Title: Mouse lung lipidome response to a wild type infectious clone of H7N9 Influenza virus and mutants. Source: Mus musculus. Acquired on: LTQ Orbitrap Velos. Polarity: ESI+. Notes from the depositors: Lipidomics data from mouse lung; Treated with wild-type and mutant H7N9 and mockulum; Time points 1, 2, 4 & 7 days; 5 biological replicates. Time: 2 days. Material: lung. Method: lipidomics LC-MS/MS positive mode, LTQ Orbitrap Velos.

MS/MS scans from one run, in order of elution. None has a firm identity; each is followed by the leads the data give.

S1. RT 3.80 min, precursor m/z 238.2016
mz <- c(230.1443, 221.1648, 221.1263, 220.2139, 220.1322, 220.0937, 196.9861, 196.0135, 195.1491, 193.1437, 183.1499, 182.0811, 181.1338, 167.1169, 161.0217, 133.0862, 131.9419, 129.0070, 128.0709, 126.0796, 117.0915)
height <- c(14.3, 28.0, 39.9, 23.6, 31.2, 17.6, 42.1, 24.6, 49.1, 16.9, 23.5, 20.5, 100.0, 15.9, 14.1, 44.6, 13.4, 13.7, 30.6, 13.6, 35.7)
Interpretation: Losses from the precursor: C2H7N to 193.1437.

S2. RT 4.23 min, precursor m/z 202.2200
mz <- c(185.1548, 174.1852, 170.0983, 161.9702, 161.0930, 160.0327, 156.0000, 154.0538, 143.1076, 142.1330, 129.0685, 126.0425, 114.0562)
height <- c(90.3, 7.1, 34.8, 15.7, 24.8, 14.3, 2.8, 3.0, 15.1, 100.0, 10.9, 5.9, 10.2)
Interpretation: No confident match or formula.

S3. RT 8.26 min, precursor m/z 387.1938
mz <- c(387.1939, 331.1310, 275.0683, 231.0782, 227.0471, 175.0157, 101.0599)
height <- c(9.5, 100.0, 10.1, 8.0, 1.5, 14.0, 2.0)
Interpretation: Candidate ion formulas, none certain: C19H32O6P+ (100% of fragment height). Losses from the precursor: C4H8 to 331.1310.

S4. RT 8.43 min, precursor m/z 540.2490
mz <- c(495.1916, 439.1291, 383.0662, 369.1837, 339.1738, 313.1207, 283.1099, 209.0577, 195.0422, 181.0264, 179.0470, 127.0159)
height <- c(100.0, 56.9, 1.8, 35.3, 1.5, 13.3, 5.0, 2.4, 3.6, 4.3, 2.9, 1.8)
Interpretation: Candidate ion formulas, none certain: C23H44NO9P2+ (100% of fragment height). Losses from the precursor: C2H7N to 495.1916.

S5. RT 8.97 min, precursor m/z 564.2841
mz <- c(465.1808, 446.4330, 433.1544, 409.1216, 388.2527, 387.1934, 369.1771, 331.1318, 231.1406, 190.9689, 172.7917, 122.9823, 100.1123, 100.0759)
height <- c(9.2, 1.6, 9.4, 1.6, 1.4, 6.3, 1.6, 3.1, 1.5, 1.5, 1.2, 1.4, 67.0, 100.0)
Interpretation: Fragments with one fitting formula: 100.1123 C6H14N+, 100.0759 C5H10NO+.

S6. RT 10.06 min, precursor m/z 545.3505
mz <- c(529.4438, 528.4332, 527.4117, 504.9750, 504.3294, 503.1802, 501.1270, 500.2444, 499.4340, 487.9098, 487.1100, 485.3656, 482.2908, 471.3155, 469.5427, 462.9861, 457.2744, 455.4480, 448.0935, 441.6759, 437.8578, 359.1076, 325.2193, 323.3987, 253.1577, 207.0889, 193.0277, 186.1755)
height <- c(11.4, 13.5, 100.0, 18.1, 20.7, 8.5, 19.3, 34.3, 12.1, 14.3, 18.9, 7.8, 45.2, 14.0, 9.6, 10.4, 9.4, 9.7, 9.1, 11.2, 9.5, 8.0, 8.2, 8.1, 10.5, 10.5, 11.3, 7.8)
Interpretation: Best ion formula, uncertain: C31H50N2O4P+. This ion alone may not settle the call. Some main peaks are unassigned, so the spectrum may be mixed.

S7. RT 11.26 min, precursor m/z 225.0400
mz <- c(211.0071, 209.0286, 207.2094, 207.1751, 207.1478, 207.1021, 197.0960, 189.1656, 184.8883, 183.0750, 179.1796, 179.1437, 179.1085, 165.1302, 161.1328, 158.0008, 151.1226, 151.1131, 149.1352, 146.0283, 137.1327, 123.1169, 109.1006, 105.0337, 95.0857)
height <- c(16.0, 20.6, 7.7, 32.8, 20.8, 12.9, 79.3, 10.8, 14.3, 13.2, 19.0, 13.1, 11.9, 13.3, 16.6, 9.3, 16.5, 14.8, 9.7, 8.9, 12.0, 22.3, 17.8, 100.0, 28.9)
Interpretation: No annotation.

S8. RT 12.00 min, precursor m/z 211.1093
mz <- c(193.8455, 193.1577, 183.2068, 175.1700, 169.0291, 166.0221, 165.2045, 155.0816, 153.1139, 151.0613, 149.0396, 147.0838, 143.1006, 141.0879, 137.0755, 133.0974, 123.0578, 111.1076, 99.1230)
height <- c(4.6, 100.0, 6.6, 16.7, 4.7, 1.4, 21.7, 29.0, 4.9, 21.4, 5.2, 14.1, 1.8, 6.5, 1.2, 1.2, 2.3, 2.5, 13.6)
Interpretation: Best ion formula, uncertain: C8H20O4P+. This scan alone may not settle the call. Some main peaks are unassigned, so the spectrum may be mixed.

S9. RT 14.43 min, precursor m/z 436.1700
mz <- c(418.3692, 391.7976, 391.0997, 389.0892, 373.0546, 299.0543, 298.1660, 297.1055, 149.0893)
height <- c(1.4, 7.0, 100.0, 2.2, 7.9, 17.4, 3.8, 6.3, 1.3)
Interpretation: Candidate ion formulas, none certain: C16H32NNaO9P+ (67% of fragment height).

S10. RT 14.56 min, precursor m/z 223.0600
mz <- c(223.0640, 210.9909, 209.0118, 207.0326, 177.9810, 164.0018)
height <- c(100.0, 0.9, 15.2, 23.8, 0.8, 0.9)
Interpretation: Reads as siloxane background ion. Estimated probability 0.95.

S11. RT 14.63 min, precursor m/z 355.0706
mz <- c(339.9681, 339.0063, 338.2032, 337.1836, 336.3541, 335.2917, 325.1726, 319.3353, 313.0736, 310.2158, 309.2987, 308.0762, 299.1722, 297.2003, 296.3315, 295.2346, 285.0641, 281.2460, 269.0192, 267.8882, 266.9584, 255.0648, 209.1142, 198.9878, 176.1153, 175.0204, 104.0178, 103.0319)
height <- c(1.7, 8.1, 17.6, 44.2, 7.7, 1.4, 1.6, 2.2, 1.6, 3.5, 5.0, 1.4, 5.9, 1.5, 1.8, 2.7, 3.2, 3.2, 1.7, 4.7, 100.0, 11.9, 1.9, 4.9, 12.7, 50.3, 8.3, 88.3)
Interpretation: Reads as siloxane background ion. This scan alone may not settle the call. Estimated probability 0.93.

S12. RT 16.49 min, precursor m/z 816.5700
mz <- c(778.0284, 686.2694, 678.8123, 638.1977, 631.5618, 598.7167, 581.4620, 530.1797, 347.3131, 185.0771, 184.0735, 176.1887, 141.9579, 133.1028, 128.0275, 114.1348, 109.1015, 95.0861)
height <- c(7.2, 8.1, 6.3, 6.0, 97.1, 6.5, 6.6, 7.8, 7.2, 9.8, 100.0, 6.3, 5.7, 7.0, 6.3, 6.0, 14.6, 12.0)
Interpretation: Fragments with one fitting formula: 109.1015 C8H13+, 95.0861 C7H11+.

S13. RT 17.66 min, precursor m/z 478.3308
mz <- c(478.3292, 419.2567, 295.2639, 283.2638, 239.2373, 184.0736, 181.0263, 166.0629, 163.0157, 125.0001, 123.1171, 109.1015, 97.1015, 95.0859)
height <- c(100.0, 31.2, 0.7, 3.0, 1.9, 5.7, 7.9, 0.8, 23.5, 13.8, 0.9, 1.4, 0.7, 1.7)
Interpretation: Probably LPC O-16:2, C24H48NO6P, as [M+H]+. Estimated probability 0.72.
Annotated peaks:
  95.0859 C7H11+
  109.1015 C8H13+
  125.0001 C2H6O4P+
  163.0157 C5H8O4P+
  181.0263 C5H10O5P+
  184.0736 C5H15NO4P+
  239.2373 C16H31O+
  283.2638 C18H35O2+
  419.2567 C21H40O6P+ (C3H9N lost)
  478.3292 C24H49NO6P+ (precursor)

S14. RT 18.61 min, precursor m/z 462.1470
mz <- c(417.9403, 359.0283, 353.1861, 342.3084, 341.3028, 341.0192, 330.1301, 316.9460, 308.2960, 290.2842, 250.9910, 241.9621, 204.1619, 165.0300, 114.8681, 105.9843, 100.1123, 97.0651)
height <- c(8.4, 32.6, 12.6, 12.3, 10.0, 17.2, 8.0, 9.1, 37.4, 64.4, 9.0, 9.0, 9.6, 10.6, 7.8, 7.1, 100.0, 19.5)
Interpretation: Fragments with one fitting formula: 100.1123 C6H14N+, 97.0651 C6H9O+.

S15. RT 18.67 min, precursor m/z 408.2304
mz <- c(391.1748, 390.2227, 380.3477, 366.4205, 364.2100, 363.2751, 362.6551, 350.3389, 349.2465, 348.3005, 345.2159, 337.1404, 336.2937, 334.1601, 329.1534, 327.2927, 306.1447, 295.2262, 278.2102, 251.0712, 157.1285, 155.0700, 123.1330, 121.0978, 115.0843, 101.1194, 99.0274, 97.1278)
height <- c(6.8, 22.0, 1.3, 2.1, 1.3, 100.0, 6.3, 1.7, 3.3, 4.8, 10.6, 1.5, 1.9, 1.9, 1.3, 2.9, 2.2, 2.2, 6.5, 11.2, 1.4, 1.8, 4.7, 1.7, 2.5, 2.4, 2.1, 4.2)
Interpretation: Best ion formula, uncertain: C22H35NO4P+. This scan alone may not settle the call. Some main peaks are unassigned, so the spectrum may be mixed.

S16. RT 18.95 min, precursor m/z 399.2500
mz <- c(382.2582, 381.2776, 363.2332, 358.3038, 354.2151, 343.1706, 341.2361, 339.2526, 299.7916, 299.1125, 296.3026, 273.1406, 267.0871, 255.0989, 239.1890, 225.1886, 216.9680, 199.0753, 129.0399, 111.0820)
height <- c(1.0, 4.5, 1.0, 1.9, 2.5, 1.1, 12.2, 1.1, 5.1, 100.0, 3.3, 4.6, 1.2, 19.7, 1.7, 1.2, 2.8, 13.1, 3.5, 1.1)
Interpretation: Best ion formula, uncertain: C18H40O7P+. Some main peaks are unassigned, so the spectrum may be mixed.

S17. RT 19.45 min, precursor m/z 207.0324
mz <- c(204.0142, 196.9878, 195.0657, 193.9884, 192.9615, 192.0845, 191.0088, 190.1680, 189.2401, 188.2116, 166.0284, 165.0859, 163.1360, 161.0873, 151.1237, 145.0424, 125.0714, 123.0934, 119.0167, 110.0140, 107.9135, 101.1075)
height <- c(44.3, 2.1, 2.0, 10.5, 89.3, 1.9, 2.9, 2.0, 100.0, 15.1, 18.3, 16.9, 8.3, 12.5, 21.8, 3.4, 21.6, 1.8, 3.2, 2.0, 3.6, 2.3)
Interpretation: Unassigned.

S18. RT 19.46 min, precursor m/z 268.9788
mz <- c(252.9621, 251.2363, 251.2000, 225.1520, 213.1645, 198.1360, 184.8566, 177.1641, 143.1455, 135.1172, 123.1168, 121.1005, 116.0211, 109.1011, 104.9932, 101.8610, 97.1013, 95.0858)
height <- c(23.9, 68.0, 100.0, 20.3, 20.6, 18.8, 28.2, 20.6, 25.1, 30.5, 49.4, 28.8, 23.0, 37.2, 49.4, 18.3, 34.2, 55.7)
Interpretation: No annotation.

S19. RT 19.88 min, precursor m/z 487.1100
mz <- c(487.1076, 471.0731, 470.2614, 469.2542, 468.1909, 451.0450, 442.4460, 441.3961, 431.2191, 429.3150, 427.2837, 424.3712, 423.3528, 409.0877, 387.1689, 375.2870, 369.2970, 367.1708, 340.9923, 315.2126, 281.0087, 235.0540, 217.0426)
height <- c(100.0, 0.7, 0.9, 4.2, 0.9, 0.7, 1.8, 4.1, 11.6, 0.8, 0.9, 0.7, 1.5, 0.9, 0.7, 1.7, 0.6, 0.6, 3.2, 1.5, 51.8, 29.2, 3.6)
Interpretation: Candidate ion formulas, none certain: C21H19N4O10+ (47% of fragment height).
